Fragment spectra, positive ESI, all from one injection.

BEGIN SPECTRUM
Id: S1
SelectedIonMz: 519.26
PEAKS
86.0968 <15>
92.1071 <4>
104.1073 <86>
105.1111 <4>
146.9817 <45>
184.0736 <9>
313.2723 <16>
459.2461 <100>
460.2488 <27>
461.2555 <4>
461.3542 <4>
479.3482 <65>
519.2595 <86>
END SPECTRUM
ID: By mass alone: 104.1073 C5H14NO+, 86.0968 C5H12N+. Commonly read as 104.1073 (choline), though other structures fit. No confident formula. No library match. It comes off at 22.8 min.

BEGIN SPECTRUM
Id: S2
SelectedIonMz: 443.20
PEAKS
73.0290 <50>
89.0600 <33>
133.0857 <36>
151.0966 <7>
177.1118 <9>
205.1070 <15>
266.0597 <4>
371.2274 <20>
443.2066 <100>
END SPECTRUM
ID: By mass alone: 89.0600 C4H9O2+, 73.0290 C3H5O2+. Commonly read as 89.0600 (polyethylene glycol unit), though other structures fit. No confident formula. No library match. It comes off at 22.8 min.

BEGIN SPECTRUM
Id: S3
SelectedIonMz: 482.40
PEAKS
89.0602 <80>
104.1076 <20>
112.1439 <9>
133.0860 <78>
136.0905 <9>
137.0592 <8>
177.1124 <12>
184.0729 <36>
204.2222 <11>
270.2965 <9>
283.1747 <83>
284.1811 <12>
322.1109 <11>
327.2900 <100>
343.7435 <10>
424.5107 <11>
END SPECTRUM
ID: By mass alone: 104.1076 C5H14NO+, 89.0602 C4H9O2+. Commonly read as 104.1076 (choline), 89.0602 (polyethylene glycol unit), though other structures fit. No confident formula. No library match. It comes off at 22.8 min.

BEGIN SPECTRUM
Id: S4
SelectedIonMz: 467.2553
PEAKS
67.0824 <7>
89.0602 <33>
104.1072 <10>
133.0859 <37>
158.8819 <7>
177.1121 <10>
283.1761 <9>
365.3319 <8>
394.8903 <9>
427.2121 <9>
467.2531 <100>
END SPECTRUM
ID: By mass alone: 104.1072 C5H14NO+, 89.0602 C4H9O2+. Commonly read as 104.1072 (choline), 89.0602 (polyethylene glycol unit), though other structures fit. No confident formula. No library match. It comes off at 22.9 min.

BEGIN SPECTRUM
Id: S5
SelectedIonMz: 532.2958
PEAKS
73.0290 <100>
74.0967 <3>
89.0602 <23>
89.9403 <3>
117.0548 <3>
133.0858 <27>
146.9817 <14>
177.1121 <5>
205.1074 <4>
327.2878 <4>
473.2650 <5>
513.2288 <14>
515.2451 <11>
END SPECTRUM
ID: By mass alone: 89.0602 C4H9O2+, 73.0290 C3H5O2+. Commonly read as 89.0602 (polyethylene glycol unit), though other structures fit. No confident formula. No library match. It comes off at 22.9 min.

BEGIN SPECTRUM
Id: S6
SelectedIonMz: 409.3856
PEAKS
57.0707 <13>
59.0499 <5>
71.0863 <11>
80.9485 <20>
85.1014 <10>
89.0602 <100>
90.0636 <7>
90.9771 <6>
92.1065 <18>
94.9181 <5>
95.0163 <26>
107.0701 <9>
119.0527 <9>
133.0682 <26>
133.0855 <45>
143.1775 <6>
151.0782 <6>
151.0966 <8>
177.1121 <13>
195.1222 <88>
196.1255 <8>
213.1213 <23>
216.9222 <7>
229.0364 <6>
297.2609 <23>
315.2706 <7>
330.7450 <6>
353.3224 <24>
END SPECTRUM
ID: By mass alone: 107.0701 C4H11O3+, 89.0602 C4H9O2+, 85.1014 C6H13+, 71.0863 C5H11+, 59.0499 C3H7O+, 57.0707 C4H9+. Commonly read as 89.0602 (polyethylene glycol unit), though other structures fit. No confident formula. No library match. It comes off at 23.0 min.

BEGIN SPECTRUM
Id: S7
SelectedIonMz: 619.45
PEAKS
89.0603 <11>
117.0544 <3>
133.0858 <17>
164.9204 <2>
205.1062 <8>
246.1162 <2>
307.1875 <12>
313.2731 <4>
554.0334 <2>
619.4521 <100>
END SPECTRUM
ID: By mass alone: 117.0544 C5H9O3+, 89.0603 C4H9O2+. Commonly read as 89.0603 (polyethylene glycol unit), though other structures fit. No confident formula. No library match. It comes off at 23.0 min.

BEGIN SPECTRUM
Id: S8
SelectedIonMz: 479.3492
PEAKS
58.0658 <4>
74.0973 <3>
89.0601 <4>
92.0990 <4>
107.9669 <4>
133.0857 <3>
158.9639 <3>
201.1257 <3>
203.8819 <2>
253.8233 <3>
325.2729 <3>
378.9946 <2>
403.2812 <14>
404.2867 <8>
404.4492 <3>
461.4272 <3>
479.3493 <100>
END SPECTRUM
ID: By mass alone: 89.0601 C4H9O2+, 74.0973 C4H12N+, 58.0658 C3H8N+. Commonly read as 89.0601 (polyethylene glycol unit), though other structures fit. No confident formula. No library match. It comes off at 23.0 min.

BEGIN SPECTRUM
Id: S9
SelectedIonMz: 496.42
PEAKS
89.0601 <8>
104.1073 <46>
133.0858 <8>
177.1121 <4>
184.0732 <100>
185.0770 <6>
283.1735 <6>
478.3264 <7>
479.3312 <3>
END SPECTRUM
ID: By mass alone: 104.1073 C5H14NO+, 89.0601 C4H9O2+. Commonly read as 104.1073 (choline), though other structures fit. No confident formula. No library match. It comes off at 23.0 min.

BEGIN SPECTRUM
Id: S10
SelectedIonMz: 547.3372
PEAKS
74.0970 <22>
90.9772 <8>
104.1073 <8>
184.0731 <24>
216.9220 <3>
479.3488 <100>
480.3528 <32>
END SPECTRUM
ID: By mass alone: 104.1073 C5H14NO+, 74.0970 C4H12N+. No confident formula. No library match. It comes off at 23.1 min.

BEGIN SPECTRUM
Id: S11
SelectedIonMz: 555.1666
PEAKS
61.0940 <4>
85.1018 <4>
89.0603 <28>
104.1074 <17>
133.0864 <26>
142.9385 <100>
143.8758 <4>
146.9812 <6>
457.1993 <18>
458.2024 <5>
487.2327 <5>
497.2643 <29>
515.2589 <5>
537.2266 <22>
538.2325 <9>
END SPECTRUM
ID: By mass alone: 133.0864 C6H13O3+, 104.1074 C5H14NO+, 89.0603 C4H9O2+. Commonly read as 133.0864 (polyethylene glycol unit), 104.1074 (choline), 89.0603 (polyethylene glycol unit), though other structures fit. No confident formula. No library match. It comes off at 23.1 min.

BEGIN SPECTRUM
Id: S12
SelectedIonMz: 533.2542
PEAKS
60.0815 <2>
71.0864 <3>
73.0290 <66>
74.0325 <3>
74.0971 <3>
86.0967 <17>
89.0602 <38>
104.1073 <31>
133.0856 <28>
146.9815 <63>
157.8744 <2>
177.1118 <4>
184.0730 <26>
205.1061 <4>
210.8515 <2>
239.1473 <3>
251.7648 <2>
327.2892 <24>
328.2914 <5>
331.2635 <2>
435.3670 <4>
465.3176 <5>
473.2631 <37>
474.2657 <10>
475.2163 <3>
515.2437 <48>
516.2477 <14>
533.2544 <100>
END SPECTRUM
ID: By mass alone: 104.1073 C5H14NO+, 89.0602 C4H9O2+, 86.0967 C5H12N+, 73.0290 C3H5O2+. Commonly read as 104.1073 (choline), 89.0602 (polyethylene glycol unit), though other structures fit. No confident formula. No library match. It comes off at 23.1 min.

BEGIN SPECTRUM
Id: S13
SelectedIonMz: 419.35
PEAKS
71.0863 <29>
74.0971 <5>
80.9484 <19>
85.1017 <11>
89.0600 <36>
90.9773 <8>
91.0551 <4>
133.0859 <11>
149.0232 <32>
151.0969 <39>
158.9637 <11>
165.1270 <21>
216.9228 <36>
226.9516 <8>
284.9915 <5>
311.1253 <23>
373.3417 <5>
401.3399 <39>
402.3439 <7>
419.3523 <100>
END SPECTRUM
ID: By mass alone: 151.0969 C6H15O4+, 91.0551 C7H7+, 89.0600 C4H9O2+, 85.1017 C6H13+, 74.0971 C4H12N+, 71.0863 C5H11+. Commonly read as 89.0600 (polyethylene glycol unit), though other structures fit. No confident formula. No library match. It comes off at 23.1 min.

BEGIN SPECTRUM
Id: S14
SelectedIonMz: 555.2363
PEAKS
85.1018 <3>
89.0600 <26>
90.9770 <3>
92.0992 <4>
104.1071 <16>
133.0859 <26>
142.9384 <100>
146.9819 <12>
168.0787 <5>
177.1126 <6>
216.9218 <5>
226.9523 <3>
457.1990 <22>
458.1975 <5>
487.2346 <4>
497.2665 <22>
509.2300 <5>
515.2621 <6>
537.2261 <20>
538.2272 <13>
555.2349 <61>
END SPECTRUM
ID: By mass alone: 104.1071 C5H14NO+, 89.0600 C4H9O2+. Commonly read as 104.1071 (choline), 89.0600 (polyethylene glycol unit), though other structures fit. No confident formula. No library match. It comes off at 23.1 min.

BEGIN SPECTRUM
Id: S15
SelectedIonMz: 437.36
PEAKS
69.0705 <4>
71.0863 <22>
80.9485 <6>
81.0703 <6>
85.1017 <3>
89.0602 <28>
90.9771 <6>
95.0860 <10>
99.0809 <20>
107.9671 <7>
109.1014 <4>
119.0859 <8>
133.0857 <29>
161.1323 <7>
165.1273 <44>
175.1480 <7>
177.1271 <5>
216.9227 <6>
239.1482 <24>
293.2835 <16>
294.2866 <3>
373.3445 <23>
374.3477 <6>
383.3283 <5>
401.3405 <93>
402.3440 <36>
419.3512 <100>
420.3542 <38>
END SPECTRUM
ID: By mass alone: 161.1323 C12H17+, 119.0859 C9H11+, 99.0809 C6H11O+, 95.0860 C7H11+, 89.0602 C4H9O2+, 81.0703 C6H9+, 71.0863 C5H11+. Commonly read as 89.0602 (polyethylene glycol unit), though other structures fit. No confident formula. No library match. It comes off at 23.1 min.

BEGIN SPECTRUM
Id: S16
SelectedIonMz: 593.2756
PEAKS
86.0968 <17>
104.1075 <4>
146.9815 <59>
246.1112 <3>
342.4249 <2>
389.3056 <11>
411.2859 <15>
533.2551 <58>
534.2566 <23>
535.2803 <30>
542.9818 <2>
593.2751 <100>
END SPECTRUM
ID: By mass alone: 104.1075 C5H14NO+, 86.0968 C5H12N+. Commonly read as 86.0968 (leucine or isoleucine immonium), though other structures fit. No confident formula. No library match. It comes off at 23.2 min.

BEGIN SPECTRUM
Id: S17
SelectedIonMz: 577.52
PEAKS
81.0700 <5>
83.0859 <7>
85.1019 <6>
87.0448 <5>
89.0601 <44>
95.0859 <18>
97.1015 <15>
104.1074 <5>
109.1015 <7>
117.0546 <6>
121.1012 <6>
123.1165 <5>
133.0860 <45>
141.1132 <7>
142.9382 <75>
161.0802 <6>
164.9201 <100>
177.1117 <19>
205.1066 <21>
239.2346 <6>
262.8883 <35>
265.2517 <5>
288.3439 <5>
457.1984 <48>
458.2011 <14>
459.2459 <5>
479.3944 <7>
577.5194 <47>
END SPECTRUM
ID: By mass alone: 141.1132 C6H13N4+, 133.0860 C6H13O3+, 121.1012 C9H13+, 117.0546 C5H9O3+, 109.1015 C8H13+, 97.1015 C7H13+, 95.0859 C7H11+, 89.0601 C4H9O2+, 85.1019 C6H13+, 83.0859 C6H11+, 81.0700 C6H9+. Commonly read as 133.0860 (polyethylene glycol unit), 89.0601 (polyethylene glycol unit), though other structures fit. No confident formula. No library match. It comes off at 23.2 min.

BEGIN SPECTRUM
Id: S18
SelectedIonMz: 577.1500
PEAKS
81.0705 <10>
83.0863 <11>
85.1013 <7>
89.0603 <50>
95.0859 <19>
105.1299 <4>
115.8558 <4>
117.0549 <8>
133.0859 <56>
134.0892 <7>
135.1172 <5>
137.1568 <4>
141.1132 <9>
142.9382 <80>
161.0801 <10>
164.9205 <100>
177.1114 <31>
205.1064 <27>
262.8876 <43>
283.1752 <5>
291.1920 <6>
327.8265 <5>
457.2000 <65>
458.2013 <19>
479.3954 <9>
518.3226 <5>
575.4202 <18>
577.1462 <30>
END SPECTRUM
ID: By mass alone: 141.1132 C6H13N4+, 117.0549 C5H9O3+, 95.0859 C7H11+, 89.0603 C4H9O2+, 85.1013 C6H13+, 83.0863 C6H11+, 81.0705 C6H9+. Commonly read as 89.0603 (polyethylene glycol unit), though other structures fit. No confident formula. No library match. It comes off at 23.2 min.

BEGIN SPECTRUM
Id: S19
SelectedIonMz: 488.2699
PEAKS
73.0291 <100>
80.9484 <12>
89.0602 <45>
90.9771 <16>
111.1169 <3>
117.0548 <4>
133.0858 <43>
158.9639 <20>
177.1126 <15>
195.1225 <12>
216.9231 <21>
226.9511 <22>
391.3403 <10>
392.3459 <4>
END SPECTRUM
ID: By mass alone: 89.0602 C4H9O2+, 73.0291 C3H5O2+. Commonly read as 89.0602 (polyethylene glycol unit), though other structures fit. No confident formula. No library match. It comes off at 23.2 min.

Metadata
Source: Theonella swinhoei
Instrument: Q Exactive
Preparation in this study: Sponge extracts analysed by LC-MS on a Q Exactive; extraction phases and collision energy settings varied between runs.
Run details: material: sponge tissue
Data set: Theonella swinhoei (white chemotype)
